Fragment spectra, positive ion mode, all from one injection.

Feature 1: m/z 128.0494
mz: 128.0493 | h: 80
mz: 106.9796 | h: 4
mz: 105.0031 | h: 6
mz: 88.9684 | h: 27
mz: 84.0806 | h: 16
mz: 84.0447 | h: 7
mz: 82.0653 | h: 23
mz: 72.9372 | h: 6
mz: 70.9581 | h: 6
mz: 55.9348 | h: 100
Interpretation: Ion formula C9H6N+; adduct and structure open. This ion alone may not settle the call. Some main peaks are unassigned, so the spectrum may be mixed. tR 138 s.

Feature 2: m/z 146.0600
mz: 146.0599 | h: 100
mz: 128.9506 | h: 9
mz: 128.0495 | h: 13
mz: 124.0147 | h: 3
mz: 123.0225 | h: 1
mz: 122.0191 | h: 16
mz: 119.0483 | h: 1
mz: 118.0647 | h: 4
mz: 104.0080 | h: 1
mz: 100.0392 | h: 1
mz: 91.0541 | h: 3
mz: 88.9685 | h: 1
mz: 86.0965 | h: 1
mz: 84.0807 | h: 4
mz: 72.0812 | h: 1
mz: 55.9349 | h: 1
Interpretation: Mass differences fit H2O to 128.0495, CO to 118.0647. Ion formula C9H8NO+; adduct and structure open. tR 137 s.

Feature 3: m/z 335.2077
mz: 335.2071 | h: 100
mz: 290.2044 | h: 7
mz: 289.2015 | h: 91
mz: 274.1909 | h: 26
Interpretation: Mass differences fit CH2O2 to 289.2015. Tentative formulas, best first: C17H27N4O3+ (68% of fragment height). The first would be C17H26N4O3 as [M+H]+. If C17H27N4O3+: fragment formulas: 289.2015 C16H25N4O+, 274.1909 C16H24N3O+. tR 138 s.

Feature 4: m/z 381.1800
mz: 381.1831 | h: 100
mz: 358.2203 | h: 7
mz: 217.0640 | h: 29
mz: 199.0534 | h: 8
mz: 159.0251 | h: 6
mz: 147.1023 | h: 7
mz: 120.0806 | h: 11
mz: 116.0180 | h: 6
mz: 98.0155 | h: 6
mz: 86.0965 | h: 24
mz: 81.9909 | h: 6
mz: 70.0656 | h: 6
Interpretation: Tentative formulas, best first: C22H25N2O4+ (63% of fragment height). The first would be C22H24N2O4 as [M+H]+. If C22H25N2O4+: assigned ions: 217.0640 C16H9O+, 86.0965 C5H12N+. tR 139 s.

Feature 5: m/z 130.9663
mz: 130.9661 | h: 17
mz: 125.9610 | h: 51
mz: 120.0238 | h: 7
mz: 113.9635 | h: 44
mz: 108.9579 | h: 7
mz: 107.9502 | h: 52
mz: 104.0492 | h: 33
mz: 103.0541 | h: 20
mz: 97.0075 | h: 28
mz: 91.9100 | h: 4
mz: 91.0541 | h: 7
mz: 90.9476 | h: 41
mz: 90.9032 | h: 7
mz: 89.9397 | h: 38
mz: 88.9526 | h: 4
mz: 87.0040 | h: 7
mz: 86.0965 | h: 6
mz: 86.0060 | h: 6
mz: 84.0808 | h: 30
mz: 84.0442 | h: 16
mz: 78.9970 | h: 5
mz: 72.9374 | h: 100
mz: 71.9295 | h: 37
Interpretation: Reads as inorganic or metal-containing ion. Estimated probability 0.80. tR 143 s.

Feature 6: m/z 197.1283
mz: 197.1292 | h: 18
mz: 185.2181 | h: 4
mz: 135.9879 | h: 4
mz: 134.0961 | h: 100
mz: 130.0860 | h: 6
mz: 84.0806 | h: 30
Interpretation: [M+H]+ of C10H16N2O2, probably alpha-Amino-1H-pyrrole-1-hexanoic acid, NC(CCCCn1cccc1)C(=O)O. Class: Carboxylic acids and derivatives. Estimated probability 0.71. tR 116 s.
Structure candidates for C10H16N2O2 [M+H]+, most likely first: alpha-Amino-1H-pyrrole-1-hexanoic acid, NC(CCCCn1cccc1)C(=O)O (71%) | not listed (29%)

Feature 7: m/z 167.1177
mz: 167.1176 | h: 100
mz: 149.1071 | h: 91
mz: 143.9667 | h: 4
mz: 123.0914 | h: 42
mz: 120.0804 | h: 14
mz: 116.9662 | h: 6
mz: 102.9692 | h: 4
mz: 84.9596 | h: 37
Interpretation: Mass differences fit H2O to 149.1071. Ion C9H15N2O+, likely [M+H]+ of C9H14N2O; structure open. Estimated probability 0.86. tR 115 s.

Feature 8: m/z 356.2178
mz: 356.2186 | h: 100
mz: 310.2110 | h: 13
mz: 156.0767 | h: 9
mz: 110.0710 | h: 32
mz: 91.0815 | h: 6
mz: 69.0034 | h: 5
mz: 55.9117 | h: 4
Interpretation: Ion C17H30N3O5+, likely [M+H]+ of C17H29N3O5; structure open. Class: Carboxylic acids and derivatives. This scan alone may not settle the call. Estimated probability 0.77. tR 118 s.

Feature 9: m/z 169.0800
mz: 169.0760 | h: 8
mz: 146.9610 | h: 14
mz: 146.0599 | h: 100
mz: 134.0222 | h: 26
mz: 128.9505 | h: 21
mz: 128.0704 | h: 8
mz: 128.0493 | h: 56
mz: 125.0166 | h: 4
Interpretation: No annotation. tR 143 s.

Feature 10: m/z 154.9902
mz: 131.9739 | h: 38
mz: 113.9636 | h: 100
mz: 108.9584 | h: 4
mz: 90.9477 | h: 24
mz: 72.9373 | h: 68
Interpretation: Reads as inorganic or metal-containing ion. Estimated probability 0.80. tR 122 s.

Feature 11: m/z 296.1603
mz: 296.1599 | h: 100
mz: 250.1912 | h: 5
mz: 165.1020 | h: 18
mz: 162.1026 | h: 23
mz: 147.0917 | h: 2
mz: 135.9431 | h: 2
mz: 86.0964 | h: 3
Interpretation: Ion formula probably C14H22N3O4+. This scan alone may not settle the call. Estimated probability 0.89. tR 138 s.
Structure candidates for C14H18N2O4 [M+NH4]+, most likely first: tyrosyl-proline, NC(Cc1ccc(O)cc1)C(=O)N1CCCC1C(=O)O (12%) | prolyltyrosine, O=C(O)C(Cc1ccc(O)cc1)NC(=O)C1CCCN1 (4%) | not listed (84%)

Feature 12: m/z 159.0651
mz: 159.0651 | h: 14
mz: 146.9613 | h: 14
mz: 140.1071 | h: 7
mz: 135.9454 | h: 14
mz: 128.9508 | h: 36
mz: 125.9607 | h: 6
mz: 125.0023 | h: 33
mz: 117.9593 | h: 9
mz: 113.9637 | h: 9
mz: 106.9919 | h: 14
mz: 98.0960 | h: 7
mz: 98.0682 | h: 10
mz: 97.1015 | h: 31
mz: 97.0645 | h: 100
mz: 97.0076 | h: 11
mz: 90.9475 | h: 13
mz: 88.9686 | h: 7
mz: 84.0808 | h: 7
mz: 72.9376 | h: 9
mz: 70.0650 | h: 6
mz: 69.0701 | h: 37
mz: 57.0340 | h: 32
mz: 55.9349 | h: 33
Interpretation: Ion formula probably C7H11O4+. This scan alone may not settle the call. tR 124 s.

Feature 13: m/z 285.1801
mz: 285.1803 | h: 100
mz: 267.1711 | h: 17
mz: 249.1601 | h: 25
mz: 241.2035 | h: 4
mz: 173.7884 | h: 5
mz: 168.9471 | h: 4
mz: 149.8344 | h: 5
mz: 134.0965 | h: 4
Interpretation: Mass differences fit 2 H2O to 249.1601. Ion C14H25N2O4+, likely [M+H]+ of C14H24N2O4; structure open. Estimated probability 0.71. tR 125 s.
Structure candidates for C14H24N2O4 [M+H]+, most likely first: OCCN(CCO)c1ccccc1N(CCO)CCO (30%) | CC(C)(C)CCc1nc2n(c1CO)CC(O)C(O)C2O (6%) | CC(C)(C)CCc1cn2c(n1)C(O)C(O)C(O)C2CO (5%) | not listed (59%)

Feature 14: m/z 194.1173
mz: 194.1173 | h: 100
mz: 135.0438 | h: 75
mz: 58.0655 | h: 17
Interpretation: Mass differences fit C3H9N to 135.0438. [M]+ of C11H16NO2; a weak lead is (4-carboxyphenyl)methyl-trimethylazanium, C[N+](C)(C)Cc1ccc(C(=O)O)cc1 or something close to it. Estimated probability 0.52. tR 121 s.
Structure candidates for C11H16NO2 [M]+, most likely first: (4-carboxyphenyl)methyl-trimethylazanium, C[N+](C)(C)Cc1ccc(C(=O)O)cc1 (50%) | (3-carboxyphenyl)methyl-trimethylazanium, C[N+](C)(C)Cc1cccc(C(=O)O)c1 (6%) | not listed (44%)

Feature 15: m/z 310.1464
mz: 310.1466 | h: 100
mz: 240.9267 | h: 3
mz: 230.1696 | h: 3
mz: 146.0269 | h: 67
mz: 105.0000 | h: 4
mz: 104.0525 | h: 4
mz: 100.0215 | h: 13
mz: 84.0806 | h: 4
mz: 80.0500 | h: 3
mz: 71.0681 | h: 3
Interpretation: Ion formula probably C16H24NO3S+. This scan alone may not settle the call. Estimated probability 0.76. tR 117 s.

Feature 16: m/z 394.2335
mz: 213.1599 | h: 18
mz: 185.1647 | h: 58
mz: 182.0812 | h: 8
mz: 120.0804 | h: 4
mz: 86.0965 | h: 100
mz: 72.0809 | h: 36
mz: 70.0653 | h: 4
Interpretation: [M+H]+ of C20H31N3O5; a weak lead is Leu-Val-Tyr, CC(C)CC(N)C(=O)NC(C(=O)NC(Cc1ccc(O)cc1)C(=O)O)C(C)C or something close to it. Class: Polypeptides. Estimated probability 0.52. tR 142 s.
Structure candidates for C20H31N3O5 [M+H]+, most likely first: Leu-Val-Tyr, CC(C)CC(N)C(=O)NC(C(=O)NC(Cc1ccc(O)cc1)C(=O)O)C(C)C (41%) | Ile-Val-Tyr, CCC(C)C(N)C(=O)NC(C(=O)NC(Cc1ccc(O)cc1)C(=O)O)C(C)C (12%) | not listed (47%)

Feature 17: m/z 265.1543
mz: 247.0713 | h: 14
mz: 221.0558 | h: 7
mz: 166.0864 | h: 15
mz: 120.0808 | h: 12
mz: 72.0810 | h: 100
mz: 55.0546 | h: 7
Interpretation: Fragments: 166.0864 C9H12NO2+, 120.0808 C8H10N+, 72.0810 C4H10N+, 55.0546 C4H7+. Likely Valylphenylalanine, CC(C)C(N)C(=O)NC(Cc1ccccc1)C(=O)O or a close isomer (C14H20N2O3, [M+H]+). Class: Carboxylic acids and derivatives. Estimated probability 0.85. tR 119 s.
Structure candidates for C14H20N2O3 [M+H]+, most likely first: Valylphenylalanine, CC(C)C(N)C(=O)NC(Cc1ccccc1)C(=O)O (46%) | not listed (54%)

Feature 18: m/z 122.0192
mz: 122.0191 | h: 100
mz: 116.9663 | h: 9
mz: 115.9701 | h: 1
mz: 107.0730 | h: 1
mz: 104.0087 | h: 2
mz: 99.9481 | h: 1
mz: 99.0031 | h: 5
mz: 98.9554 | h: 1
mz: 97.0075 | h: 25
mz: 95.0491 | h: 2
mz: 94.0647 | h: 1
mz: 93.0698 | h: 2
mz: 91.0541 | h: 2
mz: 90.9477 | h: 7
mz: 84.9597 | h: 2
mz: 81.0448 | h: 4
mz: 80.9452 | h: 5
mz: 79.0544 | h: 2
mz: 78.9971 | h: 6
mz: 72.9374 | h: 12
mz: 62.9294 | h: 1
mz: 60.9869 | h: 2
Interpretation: Reads as inorganic or metal-containing ion. This scan alone may not settle the call. Estimated probability 0.78. tR 134 s.

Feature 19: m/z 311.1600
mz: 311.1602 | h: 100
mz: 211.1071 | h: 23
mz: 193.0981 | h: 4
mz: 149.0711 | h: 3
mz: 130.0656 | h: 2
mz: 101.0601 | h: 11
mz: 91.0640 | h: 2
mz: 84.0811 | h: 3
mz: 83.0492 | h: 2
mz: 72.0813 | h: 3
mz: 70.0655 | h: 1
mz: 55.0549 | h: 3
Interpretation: Ion formula probably C15H23N2O5+. This scan alone may not settle the call. Estimated probability 0.73. tR 138 s.

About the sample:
Organism: Mus musculus
Mass spectrometer: Q Exactive
Preparation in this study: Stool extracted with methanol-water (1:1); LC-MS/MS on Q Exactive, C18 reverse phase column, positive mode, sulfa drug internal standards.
Sleep: sleep deprivation
Material: stool
Strain: C57BL/6N
Treatment: BBS (control)
Method: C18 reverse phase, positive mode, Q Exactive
Extract: methanol-water (1:1)
Time: surgery
Latitude and longitude as deposited: 42.06 N, 87.67 W
Data set: ONR Primary - Stool
Tags: sleep, GNPS, ONR, Stool, Metabolomics
Repository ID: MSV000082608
